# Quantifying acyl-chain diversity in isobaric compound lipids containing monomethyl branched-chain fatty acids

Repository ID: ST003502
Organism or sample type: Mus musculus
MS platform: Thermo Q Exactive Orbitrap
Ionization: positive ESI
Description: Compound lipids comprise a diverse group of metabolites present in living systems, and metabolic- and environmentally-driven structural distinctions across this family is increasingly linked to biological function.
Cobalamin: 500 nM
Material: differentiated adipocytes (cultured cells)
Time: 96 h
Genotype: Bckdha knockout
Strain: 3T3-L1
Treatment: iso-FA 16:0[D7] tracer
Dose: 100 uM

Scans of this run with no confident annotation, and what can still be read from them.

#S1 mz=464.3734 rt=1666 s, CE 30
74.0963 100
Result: Tentative composition C28H50NO4+. Estimated probability 0.78.
Fragment ions: m/z 74.0963 C4H12N+

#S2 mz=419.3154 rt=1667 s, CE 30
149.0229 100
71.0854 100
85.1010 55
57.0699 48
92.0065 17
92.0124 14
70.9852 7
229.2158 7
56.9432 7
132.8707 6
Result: Ion C26H43O4+, likely [M+H]+ of C26H42O4; structure open. Likely class: Benzene and substituted derivatives. Estimated probability 0.96.
Ranked candidates for C26H42O4 [M+H]+: Diisononyl phthalate, CC(C)CCCCCCOC(=O)c1ccccc1C(=O)OCCCCCCC(C)C: 0.30 | Bis(3,5,5-trimethylhexyl) phthalate, CC(CCOC(=O)c1ccccc1C(=O)OCCC(C)CC(C)(C)C)CC(C)(C)C: 0.05 | bis(2,4-dimethylheptyl) benzene-1,2-dicarboxylate, CCCC(C)CC(C)COC(=O)c1ccccc1C(=O)OCC(C)CC(C)CCC: 0.03 | something else: 0.62
Fragment ions: m/z 229.2158 C14H29O2+ | m/z 149.0229 C8H5O3+ | m/z 85.1010 C6H13+ | m/z 71.0854 C5H11+ | m/z 57.0699 C4H9+

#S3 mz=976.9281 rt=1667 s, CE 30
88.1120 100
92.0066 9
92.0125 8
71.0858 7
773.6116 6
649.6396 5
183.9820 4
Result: Tentative composition C62H122NO6+. Estimated probability 0.54.
Fragment ions: m/z 71.0858 C5H11+

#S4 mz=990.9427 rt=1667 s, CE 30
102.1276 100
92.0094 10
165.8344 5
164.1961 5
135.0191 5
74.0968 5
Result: Tentative composition C63H124NO6+. Estimated probability 0.72.

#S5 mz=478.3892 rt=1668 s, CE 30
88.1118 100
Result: Tentative composition C29H52NO4+. Estimated probability 0.81.
Fragment ions: m/z 88.1118 C5H14N+

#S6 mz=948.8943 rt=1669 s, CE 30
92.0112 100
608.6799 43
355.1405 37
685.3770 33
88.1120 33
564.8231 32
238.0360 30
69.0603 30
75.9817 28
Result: Tentative composition C60H118NO6+.

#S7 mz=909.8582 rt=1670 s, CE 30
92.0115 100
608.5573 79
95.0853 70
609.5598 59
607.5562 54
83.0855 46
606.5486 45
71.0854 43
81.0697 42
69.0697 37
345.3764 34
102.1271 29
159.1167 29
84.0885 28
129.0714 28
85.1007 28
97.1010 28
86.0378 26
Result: Tentative composition C56H113N2O6+. This ion alone may not settle the call.

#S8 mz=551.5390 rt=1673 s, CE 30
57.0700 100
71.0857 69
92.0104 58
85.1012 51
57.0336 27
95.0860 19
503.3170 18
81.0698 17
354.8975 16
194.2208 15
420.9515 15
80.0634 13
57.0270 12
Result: Low-mass fragments fit 85.1012 C6H13+, 81.0698 C6H9+, 71.0857 C5H11+, 57.0700 C4H9+, 57.0336 C3H5O+. No formula scored well. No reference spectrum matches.

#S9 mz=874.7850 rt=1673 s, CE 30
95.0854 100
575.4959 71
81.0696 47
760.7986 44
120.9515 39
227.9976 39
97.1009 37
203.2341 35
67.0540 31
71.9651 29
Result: Tentative composition C55H104NO6+.
Fragment ions: m/z 97.1009 C7H13+ | m/z 95.0854 C7H11+ | m/z 81.0696 C6H9+ | m/z 67.0540 C5H7+

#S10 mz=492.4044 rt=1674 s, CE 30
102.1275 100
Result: Tentative composition C30H54NO4+. Estimated probability 0.81.

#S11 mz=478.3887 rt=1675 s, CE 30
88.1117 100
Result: Tentative composition C29H52NO4+. Estimated probability 0.81.
Fragment ions: m/z 88.1117 C5H14N+

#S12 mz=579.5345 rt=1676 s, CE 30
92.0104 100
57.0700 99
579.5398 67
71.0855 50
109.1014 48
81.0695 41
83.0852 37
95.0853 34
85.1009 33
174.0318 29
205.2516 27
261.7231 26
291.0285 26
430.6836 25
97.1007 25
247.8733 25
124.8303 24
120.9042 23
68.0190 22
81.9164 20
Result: Formula candidates: C37H71O4+ (56% of fragment height). If right, neutral C37H70O4, [M+H]+. Under C37H71O4+: fragment formulas: 109.1014 C8H13+, 97.1007 C7H13+, 95.0853 C7H11+, 85.1009 C6H13+, 83.0852 C6H11+, 81.0695 C6H9+, 71.0855 C5H11+, 57.0700 C4H9+. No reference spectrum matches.

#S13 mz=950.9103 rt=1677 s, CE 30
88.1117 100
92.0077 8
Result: Tentative composition C60H120NO6+. Estimated probability 0.71.

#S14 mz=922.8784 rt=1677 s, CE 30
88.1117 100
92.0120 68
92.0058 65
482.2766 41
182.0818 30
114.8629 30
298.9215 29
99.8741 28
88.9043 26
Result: Tentative composition C58H116NO6+. Much of the strong signal is not assigned to this ion.

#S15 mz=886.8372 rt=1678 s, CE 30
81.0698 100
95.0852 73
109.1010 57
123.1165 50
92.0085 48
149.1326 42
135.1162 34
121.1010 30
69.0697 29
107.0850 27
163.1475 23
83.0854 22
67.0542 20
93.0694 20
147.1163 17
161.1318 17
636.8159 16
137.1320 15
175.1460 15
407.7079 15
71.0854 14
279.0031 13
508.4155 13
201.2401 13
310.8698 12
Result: Low-mass fragments fit 163.1475 C12H19+, 161.1318 C12H17+, 149.1326 C11H17+, 147.1163 C11H15+, 137.1320 C10H17+, 135.1162 C10H15+, 123.1165 C9H15+, 121.1010 C9H13+, 109.1010 C8H13+, 107.0850 C8H11+, 95.0852 C7H11+, 93.0694 C7H9+, 83.0854 C6H11+, 81.0698 C6H9+, 71.0854 C5H11+, 69.0697 C5H9+, 67.0542 C5H7+. No formula scored well. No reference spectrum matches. The spectrum may be mixed.

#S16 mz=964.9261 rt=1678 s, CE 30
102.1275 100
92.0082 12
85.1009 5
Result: Tentative composition C61H122NO6+. Likely class: Glycerolipids. Estimated probability 0.63.
Fragment ions: m/z 85.1009 C6H13+

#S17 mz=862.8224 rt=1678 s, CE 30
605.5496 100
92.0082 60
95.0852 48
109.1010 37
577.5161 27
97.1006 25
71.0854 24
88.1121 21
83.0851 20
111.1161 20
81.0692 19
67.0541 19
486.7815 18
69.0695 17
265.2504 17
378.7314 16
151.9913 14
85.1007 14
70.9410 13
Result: Tentative composition C55H108NO5+. This scan alone may not settle the call. Estimated probability 0.86.
Fragment ions: m/z 605.5496 C39H73O4+ | m/z 577.5161 C37H69O4+ | m/z 111.1161 C8H15+ | m/z 109.1010 C8H13+ | m/z 97.1006 C7H13+ | m/z 95.0852 C7H11+ | m/z 85.1007 C6H13+ | m/z 83.0851 C6H11+ | m/z 81.0692 C6H9+ | m/z 71.0854 C5H11+ | m/z 69.0695 C5H9+ | m/z 67.0541 C5H7+

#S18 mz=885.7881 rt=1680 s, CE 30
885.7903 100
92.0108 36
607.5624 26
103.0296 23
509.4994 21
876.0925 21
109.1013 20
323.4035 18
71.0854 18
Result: Tentative composition C55H106NaO6+.
Fragment ions: m/z 885.7903 C55H106NaO6+ (precursor) | m/z 109.1013 C8H13+ | m/z 71.0854 C5H11+

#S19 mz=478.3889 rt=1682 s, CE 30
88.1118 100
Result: Tentative composition C29H52NO4+. Estimated probability 0.81.
Fragment ions: m/z 88.1118 C5H14N+
